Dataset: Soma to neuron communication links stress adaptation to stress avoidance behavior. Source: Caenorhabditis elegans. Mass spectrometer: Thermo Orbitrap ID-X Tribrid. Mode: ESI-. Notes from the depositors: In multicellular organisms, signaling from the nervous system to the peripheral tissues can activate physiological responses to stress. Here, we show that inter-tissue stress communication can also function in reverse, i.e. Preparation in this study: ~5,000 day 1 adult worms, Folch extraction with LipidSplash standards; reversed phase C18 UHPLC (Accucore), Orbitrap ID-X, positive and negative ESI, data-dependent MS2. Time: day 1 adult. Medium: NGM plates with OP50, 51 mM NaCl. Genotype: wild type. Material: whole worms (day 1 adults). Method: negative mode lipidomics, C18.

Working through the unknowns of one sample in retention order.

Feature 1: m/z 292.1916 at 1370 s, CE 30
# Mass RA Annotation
59.014 38 C2H3O2-
61.988 100
62.985 2
62.993 1
63.993 2
98.025 5 C4H4NO2-
112.986 3
121.029 1
127.001 1
128.011 4
128.035 2
129.056 2
136.090 1
143.945 1
146.966 4
148.953 1
166.062 4
172.954 1
173.962 1
185.957 2
187.977 2
191.132 2
192.116 3
193.160 48 C13H21O- loss of C4H5NO2
207.968 2
208.072 7
221.156 3
231.971 1
232.975 5
234.873 1
235.123 3
236.106 3
245.978 2
248.202 48 C16H26NO- loss of CO2
249.185 14
292.194 9 precursor
-> Tentative composition C17H26NO3-. Another ion of the same compound would help confirm this. Confidence 0.82. The spectrum may be mixed.

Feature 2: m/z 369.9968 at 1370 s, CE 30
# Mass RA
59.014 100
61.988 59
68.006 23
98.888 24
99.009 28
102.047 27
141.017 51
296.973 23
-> No formula scored well. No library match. The spectrum may be mixed.

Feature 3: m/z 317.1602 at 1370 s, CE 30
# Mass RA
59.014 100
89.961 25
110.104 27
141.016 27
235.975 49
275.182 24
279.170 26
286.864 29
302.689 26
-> Tentative composition C15H25O7-. A better scan would help confirm this. Some main peaks are unassigned, so the spectrum may be mixed. The spectrum may be mixed.
